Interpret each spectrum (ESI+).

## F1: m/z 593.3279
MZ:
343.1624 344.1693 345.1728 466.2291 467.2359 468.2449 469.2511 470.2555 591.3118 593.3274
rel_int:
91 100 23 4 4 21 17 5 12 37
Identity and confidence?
C33H45N4O6+; most likely C33H44N4O6 as [M+H]+. No structure assigned. Observed at 4.3 min.
Ranked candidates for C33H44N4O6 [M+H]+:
  CCC1=C(C)C(Cc2[nH]c(C=C3N=C(CC4NC(=O)C(C)C4CC)C(C)=C3CCC(=O)O)c(CCC(=O)O)c2C)NC1=O (in silico): 16%
  not listed: 84%
Annotated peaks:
  593.3274 C33H45N4O6+ precursor
  468.2449 C26H34N3O5+ (loss of C7H11NO)
  466.2291 C26H32N3O5+ (loss of C7H13NO)
  344.1693 C14H24N4O6+•
  343.1624 C19H23N2O4+

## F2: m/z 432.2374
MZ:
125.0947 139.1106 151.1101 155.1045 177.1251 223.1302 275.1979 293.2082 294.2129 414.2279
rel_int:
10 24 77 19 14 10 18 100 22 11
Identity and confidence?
Neutral losses: H2O to 414.2279. Observed at 4.3 min.

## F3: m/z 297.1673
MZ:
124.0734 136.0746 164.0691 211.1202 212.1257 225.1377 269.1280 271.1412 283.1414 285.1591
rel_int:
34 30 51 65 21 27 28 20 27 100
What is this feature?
No confident match or formula. Observed at 4.3 min.

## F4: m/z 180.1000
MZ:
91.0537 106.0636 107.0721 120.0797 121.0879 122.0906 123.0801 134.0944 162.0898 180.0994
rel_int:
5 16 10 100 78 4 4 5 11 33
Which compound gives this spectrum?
C10H14NO2+; most likely C10H13NO2 as [M+H]+. No structure assigned. Observed at 4.3 min.
Annotated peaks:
  180.0994 C10H14NO2+ precursor
  162.0898 C10H12NO+ (loss of H2O)
  121.0879 C8H11N+•
  120.0797 C8H10N+ (loss of C2H4O2)
  91.0537 C7H7+ (loss of C3H7NO2)

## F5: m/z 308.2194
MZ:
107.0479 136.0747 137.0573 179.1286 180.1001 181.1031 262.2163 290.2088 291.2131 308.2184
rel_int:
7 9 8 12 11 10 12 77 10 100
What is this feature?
Candidate ion formulas, none certain: C18H30NO3+, score 0.87. Top candidate: [M+H]+ of C18H29NO3. Assuming C18H30NO3+: fragments: 290.2088 C18H28NO2+, 262.2163 C17H28NO+, 136.0747 C8H10NO+, 107.0479 C7H7O+. Neutral losses: H2O to 290.2088. Observed at 4.4 min.

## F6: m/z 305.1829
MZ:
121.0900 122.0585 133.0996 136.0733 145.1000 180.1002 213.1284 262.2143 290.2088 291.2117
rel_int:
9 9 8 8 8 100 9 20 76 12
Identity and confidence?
By mass alone: 145.1000 C11H13+. Observed at 4.4 min.

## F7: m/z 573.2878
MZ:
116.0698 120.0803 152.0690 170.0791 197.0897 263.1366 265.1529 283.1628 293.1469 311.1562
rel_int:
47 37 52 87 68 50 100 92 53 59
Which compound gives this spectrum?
By mass alone: 120.0803 C8H10N+, 116.0698 C5H10NO2+. Possible markers: 120.0803 (phenylalanine immonium). Observed at 4.4 min.

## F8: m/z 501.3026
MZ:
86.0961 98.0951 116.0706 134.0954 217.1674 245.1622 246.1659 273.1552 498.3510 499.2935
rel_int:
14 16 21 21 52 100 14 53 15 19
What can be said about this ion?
By mass alone: 134.0954 C9H12N+, 116.0706 C5H10NO2+, 98.0951 C6H12N+, 86.0961 C5H12N+. Observed at 4.5 min.

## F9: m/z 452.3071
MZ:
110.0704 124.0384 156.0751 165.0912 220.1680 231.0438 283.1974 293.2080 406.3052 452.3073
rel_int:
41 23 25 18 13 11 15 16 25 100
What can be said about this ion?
By mass alone: 165.0912 C10H13O2+, 110.0704 C5H8N3+. Possible markers: 110.0704 (histidine immonium). Observed at 4.5 min.

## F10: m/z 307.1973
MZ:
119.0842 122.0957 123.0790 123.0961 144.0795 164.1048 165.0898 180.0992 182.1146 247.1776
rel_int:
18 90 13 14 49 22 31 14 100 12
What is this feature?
By mass alone: 122.0957 C8H12N+. Observed at 4.5 min.

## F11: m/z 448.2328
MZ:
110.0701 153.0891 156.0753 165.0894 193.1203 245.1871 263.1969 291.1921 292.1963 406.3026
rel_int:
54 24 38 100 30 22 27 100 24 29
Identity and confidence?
Candidate ion formulas, none certain: C25H30N5O3+, score 0.09. By mass alone: 156.0753 C6H10N3O2+, 110.0701 C5H8N3+. Possible markers: 110.0701 (histidine immonium). Observed at 4.5 min.

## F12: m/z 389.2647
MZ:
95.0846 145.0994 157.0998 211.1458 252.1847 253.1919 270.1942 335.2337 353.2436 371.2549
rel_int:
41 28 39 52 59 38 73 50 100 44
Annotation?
Candidate ion formulas, none certain: C22H38NaO4+, score 0.21. Neutral losses: H2O to 371.2549, 2 H2O to 353.2436, 3 H2O to 335.2337. By mass alone: 157.0998 C12H13+, 95.0846 C7H11+. Observed at 4.5 min.

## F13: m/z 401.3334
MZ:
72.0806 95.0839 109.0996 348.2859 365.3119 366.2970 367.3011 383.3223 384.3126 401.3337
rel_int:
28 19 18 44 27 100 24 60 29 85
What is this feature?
Neutral losses: H2O to 383.3223, H2O + NH3 to 366.2970, 2 H2O to 365.3119. By mass alone: 72.0806 C4H10N+. Observed at 4.6 min.

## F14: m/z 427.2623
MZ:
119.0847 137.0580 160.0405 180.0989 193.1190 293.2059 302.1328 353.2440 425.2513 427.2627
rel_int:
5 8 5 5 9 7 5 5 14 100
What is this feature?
By mass alone: 119.0847 C9H11+. Observed at 4.6 min.

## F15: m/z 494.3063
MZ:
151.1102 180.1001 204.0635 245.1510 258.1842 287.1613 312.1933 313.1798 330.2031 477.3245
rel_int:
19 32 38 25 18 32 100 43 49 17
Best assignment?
No confident match or formula. Observed at 4.6 min.

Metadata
Organism: Mus musculus
MS platform: maXis
Preparation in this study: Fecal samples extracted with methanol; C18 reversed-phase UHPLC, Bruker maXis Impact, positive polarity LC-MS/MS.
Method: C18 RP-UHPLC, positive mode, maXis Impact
Extract: methanol
Material: feces
Study: SEED Mouse Fecal
Tags: mouse, fecal, SEED
Accession: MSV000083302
